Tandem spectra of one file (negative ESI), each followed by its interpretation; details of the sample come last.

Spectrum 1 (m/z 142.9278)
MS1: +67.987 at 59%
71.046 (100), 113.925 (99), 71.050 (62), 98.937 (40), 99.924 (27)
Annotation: Likely inorganic or metal-containing ion. A better scan would help confirm this. tR 2087 s. Collision energy 21.5.

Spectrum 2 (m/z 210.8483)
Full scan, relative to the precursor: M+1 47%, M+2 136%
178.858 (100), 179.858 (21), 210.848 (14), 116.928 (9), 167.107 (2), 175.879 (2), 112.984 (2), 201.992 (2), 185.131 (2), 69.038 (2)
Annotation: Likely inorganic or metal-containing ion. tR 2087 s. Collision energy 21.5.

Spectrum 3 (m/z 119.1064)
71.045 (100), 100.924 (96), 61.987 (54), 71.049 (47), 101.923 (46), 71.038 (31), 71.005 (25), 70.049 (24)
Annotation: Likely inorganic or metal-containing ion. A better scan would help confirm this. The spectrum may be mixed. tR 2090 s. Collision energy 21.5.

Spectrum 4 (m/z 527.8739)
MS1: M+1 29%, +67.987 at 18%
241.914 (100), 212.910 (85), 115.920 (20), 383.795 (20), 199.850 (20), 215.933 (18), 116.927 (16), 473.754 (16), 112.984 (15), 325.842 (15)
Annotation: Likely inorganic or metal-containing ion. tR 2088 s. Collision energy 21.5.

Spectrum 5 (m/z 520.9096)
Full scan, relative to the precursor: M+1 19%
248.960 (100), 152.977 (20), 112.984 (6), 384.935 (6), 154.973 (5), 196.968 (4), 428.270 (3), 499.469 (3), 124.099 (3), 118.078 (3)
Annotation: Likely inorganic or metal-containing ion. tR 2087 s. Collision energy 21.5.

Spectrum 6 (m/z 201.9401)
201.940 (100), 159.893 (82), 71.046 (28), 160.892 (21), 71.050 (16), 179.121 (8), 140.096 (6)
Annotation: Likely inorganic or metal-containing ion. A better scan would help confirm this. tR 2089 s. Collision energy 21.5.

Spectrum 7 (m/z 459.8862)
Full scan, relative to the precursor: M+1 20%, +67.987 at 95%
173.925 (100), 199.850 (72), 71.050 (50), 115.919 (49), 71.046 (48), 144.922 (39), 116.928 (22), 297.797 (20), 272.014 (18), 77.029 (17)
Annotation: Likely inorganic or metal-containing ion. tR 2088 s. Collision energy 21.5.

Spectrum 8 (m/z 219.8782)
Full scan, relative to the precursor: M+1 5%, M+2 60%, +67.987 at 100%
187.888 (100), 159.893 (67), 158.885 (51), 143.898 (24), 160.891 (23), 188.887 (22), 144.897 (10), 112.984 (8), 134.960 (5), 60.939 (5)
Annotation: Likely inorganic or metal-containing ion. tR 2087 s. Collision energy 21.5.

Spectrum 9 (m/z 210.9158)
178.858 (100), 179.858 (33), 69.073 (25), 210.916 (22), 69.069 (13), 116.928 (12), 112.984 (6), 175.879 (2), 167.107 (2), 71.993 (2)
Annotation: Likely inorganic or metal-containing ion. The spectrum may be mixed. tR 2088 s. Collision energy 21.5.

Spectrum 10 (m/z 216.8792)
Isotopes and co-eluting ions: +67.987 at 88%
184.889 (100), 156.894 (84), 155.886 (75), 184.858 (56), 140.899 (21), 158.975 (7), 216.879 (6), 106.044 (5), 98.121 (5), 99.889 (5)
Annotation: Likely inorganic or metal-containing ion. tR 2089 s. Collision energy 21.5.

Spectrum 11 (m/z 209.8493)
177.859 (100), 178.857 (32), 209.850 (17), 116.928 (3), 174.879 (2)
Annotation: Likely inorganic or metal-containing ion. tR 2087 s. Collision energy 21.5.

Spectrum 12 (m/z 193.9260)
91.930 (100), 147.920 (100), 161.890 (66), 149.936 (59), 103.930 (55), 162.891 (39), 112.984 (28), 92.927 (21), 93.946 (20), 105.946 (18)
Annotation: Likely inorganic or metal-containing ion. The spectrum may be mixed. tR 2090 s. Collision energy 21.5.

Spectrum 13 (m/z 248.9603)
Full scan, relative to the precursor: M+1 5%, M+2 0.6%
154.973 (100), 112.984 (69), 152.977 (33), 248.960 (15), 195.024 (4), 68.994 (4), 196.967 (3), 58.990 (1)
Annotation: Likely inorganic or metal-containing ion. tR 2088 s. Collision energy 21.5.

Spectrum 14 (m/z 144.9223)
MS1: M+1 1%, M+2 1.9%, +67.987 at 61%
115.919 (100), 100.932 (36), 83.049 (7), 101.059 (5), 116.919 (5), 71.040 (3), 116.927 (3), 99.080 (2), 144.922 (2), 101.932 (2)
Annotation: Likely inorganic or metal-containing ion. tR 2089 s. Collision energy 21.5.

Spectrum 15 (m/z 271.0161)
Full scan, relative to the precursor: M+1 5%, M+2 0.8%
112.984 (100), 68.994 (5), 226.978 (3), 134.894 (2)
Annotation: Likely inorganic or metal-containing ion. tR 2086 s. Collision energy 21.5.

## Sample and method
Organism: Solanum lycopersicum
Acquired on: Thermo Q Exactive Plus Orbitrap
This injection: material: roots; treatment: control (no waterlogging); method: C30 reversed phase, negative mode; strain: Moneymaker; extract: isopropanol/chloroform/methanol lipid extraction; chromatography: Reversed phase; Thermo Accucore C30 (150 x 2.1mm,2.6um)
Data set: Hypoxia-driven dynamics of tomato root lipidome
